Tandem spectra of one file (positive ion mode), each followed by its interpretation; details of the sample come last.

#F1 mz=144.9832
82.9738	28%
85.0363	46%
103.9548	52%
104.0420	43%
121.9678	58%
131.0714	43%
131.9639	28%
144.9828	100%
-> Reads as inorganic or metal-containing ion. It comes off at 519 s.

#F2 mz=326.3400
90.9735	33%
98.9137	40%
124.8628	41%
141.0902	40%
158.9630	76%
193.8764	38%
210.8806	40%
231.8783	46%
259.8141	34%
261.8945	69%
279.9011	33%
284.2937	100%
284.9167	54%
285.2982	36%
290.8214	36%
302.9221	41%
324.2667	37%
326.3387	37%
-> Best ion formula, uncertain: C21H44NO+. This scan alone may not settle the call. Much of the strong signal is not assigned to this ion. It comes off at 526 s.

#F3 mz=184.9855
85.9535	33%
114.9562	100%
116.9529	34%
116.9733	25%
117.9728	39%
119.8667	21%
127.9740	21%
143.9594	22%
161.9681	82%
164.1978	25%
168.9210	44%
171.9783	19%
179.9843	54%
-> Reads as inorganic or metal-containing ion. This scan alone may not settle the call. It comes off at 536 s.

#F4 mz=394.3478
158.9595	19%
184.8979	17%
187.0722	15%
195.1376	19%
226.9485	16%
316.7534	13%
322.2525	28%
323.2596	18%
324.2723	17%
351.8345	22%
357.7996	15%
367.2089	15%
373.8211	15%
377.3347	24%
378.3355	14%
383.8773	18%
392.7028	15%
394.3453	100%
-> Best ion formula, uncertain: C28H44N+. This scan alone may not settle the call. Much of the strong signal is not assigned to this ion. It comes off at 542 s.

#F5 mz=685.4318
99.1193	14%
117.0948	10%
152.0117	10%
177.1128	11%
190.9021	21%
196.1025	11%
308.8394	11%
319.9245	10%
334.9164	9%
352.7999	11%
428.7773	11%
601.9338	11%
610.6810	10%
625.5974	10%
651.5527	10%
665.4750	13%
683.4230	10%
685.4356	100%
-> Best ion formula, uncertain: C42H63NaO4P+. Another ion of the same compound would help confirm this. It comes off at 545 s.

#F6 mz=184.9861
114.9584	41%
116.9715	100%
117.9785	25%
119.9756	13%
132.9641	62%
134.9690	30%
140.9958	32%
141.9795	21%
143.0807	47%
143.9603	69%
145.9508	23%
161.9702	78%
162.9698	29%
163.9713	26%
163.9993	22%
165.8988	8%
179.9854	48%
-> Reads as inorganic or metal-containing ion. This scan alone may not settle the call. It comes off at 570 s.

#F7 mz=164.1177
124.0873	100% <C6H10N3+ loss of C3H4>
148.0866	74% <C8H10N3+ loss of CH4>
164.1183	80% <C9H14N3+ (precursor)>
-> C9H14N3+; most likely C9H13N3 as [M+H]+. No structure assigned. It comes off at 581 s.
Structure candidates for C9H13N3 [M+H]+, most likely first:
- C=C(C)Nc1nc(C)cc(C)n1 (in silico), p=0.13
- something else, p=0.87

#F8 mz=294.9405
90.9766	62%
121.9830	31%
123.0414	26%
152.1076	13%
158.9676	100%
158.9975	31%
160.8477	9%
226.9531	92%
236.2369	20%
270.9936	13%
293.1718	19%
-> Probably not a sample metabolite as such: salt cluster ion, C4O4F6Na3+. It comes off at 591 s.

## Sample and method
Study organism: Homo sapiens
Instrument: maXis
Preparation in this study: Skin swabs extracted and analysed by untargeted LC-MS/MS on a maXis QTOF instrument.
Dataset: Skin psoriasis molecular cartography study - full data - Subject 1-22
